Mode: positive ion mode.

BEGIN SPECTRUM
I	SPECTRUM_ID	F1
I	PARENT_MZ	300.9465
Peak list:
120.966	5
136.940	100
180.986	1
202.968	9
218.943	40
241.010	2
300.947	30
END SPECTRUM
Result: Likely inorganic or metal-containing ion. Estimated probability 0.80. Eluted at 0.4 min.

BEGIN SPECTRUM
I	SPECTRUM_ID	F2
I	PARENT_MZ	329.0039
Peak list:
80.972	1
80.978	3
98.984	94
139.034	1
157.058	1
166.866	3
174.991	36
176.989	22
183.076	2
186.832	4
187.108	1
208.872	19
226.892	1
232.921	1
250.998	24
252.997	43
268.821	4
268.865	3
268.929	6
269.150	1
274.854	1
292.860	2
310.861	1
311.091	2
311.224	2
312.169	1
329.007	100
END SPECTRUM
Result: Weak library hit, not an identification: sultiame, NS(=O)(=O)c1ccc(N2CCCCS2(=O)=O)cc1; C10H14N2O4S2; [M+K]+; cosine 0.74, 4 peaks. Formula: undetermined. Eluted at 0.3 min.

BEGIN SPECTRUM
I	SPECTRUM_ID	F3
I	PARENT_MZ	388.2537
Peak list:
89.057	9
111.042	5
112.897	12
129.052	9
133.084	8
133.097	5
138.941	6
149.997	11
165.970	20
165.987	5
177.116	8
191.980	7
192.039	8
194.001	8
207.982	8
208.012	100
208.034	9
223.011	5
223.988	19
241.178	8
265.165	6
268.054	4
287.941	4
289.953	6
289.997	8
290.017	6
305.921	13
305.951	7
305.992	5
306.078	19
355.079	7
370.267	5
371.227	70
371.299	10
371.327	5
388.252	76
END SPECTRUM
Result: Ion formula C16H38NO9+; adduct and structure open. This scan alone may not settle the call. Eluted at 0.4 min.

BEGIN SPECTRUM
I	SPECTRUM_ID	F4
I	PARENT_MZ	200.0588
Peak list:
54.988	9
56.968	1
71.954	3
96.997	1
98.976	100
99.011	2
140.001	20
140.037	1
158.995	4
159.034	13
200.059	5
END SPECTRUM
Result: Likely calcium adduct ion: CaC7H14NO3+. Estimated probability 0.58. Eluted at 0.3 min.

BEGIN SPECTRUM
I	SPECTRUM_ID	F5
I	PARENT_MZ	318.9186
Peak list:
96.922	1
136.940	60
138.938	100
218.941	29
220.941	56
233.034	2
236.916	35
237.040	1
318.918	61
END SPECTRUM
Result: Likely inorganic or metal-containing ion. Estimated probability 0.80. Eluted at 0.4 min.

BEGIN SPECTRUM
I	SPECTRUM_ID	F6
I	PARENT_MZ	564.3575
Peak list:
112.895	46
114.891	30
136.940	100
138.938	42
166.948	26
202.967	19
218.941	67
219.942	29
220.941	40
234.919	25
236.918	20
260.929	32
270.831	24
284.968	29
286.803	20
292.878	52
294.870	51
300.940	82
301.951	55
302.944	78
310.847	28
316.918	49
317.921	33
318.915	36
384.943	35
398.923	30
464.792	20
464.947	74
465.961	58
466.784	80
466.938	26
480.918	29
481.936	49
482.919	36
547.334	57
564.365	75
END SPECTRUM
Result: Best ion formula, uncertain: C24H54NO13+. This scan alone may not settle the call. Eluted at 0.4 min.

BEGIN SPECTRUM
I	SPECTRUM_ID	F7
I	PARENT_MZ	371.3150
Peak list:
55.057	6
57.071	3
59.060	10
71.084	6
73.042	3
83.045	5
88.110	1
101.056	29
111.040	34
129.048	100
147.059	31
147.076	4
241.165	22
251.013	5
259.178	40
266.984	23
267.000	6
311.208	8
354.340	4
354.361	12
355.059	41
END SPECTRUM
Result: Ion formula C22H43O4+; adduct and structure open. This scan alone may not settle the call. Eluted at 0.2 min.

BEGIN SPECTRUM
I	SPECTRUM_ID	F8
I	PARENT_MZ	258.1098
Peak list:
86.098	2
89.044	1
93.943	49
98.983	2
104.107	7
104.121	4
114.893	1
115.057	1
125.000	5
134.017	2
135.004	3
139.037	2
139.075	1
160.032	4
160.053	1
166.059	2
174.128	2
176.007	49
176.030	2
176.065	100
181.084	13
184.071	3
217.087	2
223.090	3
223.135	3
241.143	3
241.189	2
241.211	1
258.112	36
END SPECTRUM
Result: Ion formula C8H21NO6P+; adduct and structure open. Some main peaks are unassigned, so the spectrum may be mixed. Eluted at 0.4 min.

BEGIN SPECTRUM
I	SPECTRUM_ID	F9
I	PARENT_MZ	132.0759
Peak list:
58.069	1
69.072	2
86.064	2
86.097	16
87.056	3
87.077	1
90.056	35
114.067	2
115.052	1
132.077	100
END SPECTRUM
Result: Likely formula C4H9N3O2 ([M+H]+, ion C4H10N3O2+). Likely class: Carboxylic acids and derivatives. Estimated probability 0.84. Eluted at 0.3 min.
Ranked candidates for C4H9N3O2 [M+H]+: Creatine, CN(CC(=O)O)C(=N)N, p=0.21; other, p=0.79
Peak assignments: 87.056 C3H7N2O+ loss of CH3NO; 90.056 C3H8NO2+ loss of CH2N2; 114.067 C4H8N3O+ loss of H2O; 132.077 C4H10N3O2+ precursor

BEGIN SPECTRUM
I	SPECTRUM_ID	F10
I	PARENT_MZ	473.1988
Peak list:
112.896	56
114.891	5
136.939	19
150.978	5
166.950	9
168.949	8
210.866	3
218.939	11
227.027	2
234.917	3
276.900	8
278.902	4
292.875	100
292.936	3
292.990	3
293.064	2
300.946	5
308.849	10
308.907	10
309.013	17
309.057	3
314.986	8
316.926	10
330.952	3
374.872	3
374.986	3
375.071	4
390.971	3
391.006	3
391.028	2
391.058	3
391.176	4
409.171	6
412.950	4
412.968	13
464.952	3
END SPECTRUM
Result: Best ion formula, uncertain: C20H34NaO11+. This ion alone may not settle the call. Eluted at 0.4 min.

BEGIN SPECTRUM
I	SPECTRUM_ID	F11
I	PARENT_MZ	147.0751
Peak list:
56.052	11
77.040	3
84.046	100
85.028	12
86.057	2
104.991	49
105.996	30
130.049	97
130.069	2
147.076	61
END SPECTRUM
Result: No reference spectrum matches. Formula: undetermined. Losses from the precursor: NH3 to 130.049. By mass alone: 85.028 C4H5O2+. Eluted at 0.3 min.

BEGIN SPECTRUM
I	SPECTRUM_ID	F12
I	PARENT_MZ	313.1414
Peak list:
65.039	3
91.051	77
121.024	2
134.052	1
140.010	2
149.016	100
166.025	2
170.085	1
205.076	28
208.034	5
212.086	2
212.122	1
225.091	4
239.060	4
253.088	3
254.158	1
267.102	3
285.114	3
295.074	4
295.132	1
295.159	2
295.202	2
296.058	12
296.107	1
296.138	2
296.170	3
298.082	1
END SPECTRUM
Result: Best ion formula, uncertain: C19H21O4+. Some main peaks are unassigned, so the spectrum may be mixed. Eluted at 0.3 min.

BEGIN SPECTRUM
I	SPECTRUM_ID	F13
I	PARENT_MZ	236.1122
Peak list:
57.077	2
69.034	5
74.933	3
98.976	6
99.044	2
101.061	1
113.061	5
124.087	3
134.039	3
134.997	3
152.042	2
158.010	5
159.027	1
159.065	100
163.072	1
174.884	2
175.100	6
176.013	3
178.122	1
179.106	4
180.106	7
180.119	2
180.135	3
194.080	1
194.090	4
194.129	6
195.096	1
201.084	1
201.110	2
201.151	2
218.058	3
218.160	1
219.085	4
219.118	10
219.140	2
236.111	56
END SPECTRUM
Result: [M+NH4]+ of C9H14O6; probably triacetin, CC(=O)OCC(COC(C)=O)OC(C)=O or a near isomer. Estimated probability 0.77. Eluted at 0.2 min.
Ranked candidates for C9H14O6 [M+NH4]+: triacetin, CC(=O)OCC(COC(C)=O)OC(C)=O, p=0.39; other, p=0.61
Peak assignments: 69.034 C4H5O+ loss of C5H13NO5; 159.065 C7H11O4+ loss of C2H7NO2; 219.085 C9H15O6+ loss of NH3; 236.111 C9H18NO6+ precursor

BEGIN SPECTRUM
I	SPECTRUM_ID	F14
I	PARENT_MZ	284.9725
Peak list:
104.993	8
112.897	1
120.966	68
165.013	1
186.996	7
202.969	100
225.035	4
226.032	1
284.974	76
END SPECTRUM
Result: Likely inorganic or metal-containing ion. Estimated probability 0.80. Eluted at 0.4 min.

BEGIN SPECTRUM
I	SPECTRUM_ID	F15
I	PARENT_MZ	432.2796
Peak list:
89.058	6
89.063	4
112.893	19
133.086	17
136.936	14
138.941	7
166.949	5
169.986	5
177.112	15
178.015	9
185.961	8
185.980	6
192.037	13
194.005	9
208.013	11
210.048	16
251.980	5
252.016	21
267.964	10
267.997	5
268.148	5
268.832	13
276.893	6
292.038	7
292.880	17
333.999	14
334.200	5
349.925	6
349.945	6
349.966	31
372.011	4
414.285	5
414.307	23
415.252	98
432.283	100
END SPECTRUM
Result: Best ion formula, uncertain: C18H42NO10+. This scan alone may not settle the call. Eluted at 0.4 min.

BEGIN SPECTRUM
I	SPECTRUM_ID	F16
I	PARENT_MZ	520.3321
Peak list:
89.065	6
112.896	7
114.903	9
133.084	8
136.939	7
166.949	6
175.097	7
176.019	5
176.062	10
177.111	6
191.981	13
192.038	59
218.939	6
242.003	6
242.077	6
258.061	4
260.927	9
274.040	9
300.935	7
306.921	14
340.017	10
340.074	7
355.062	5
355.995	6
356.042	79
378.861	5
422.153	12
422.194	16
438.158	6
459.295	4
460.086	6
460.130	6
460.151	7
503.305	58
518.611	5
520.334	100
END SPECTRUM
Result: Best ion formula, uncertain: C22H50NO12+. This scan alone may not settle the call. Eluted at 0.4 min.

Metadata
Organism listed for the study: Homo sapiens
Study design: Obese subfertile women underwent a very low energy diet with liquid meal replacement or standard dietary counseling and education. Plasma was profiled before and after the intervention to assess metabolic effects of weight reduction.
Project: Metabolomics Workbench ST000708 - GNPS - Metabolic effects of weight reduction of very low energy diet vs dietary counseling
